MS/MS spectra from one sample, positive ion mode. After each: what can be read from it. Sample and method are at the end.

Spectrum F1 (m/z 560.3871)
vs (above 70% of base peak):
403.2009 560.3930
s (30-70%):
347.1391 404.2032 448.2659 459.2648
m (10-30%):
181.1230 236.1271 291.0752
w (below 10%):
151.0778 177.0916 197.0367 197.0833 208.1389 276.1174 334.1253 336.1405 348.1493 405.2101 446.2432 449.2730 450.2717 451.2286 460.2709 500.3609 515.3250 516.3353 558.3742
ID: Tentative composition C31H55NNaO6+. A better scan would help confirm this. It comes off at 8.2 min.

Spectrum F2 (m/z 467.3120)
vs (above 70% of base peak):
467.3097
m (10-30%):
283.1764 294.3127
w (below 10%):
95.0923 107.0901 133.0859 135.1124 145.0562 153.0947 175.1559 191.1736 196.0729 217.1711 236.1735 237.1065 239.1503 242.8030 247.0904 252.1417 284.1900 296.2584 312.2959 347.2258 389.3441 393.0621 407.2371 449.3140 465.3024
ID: Low-mass fragments fit 135.1124 C5H15N2O2+. It comes off at 6.7 min.

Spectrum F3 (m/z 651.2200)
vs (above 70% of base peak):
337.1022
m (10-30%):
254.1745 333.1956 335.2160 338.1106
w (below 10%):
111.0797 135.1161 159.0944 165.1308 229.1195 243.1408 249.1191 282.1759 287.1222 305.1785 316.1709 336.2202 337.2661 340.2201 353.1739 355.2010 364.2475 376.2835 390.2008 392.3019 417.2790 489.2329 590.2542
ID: Composition C36H36NaO10+; not identified further. A better scan would help confirm this. Confidence 0.96. It comes off at 5.6 min.
Annotated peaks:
111.0797 C5H12NaO+
229.1195 C13H18NaO2+
243.1408 C16H19O2+
305.1785 C18H25O4+
353.1739 C20H26NaO4+
489.2329 C30H33O6+

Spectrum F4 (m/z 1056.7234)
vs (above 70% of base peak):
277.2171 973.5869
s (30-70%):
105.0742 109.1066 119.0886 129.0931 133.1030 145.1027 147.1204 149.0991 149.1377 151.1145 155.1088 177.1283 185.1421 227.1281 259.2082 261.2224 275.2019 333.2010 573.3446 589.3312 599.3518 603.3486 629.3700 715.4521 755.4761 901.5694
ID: Low-mass fragments fit 155.1088 C9H15O2+, 145.1027 C11H13+, 133.1030 C10H13+. It comes off at 8.2 min.

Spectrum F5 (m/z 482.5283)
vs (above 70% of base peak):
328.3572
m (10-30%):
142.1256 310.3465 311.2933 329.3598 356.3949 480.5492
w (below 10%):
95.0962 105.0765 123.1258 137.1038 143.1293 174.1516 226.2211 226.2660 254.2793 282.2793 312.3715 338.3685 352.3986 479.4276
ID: Candidate ion formulas, none certain: C32H68NO+ (30% of fragment height). It comes off at 9.2 min.

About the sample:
Organism: Trachymyrmex septentrionalis fungus garden with Trichoderma
MS platform: impact
Material: fungus garden
Treatment: Trichoderma sp. JKS1921
Extract: dichloromethane-methanol 2:1
Dataset: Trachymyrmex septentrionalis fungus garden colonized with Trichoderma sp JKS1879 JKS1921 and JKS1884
Tags: Fungus garden, Trichoderma
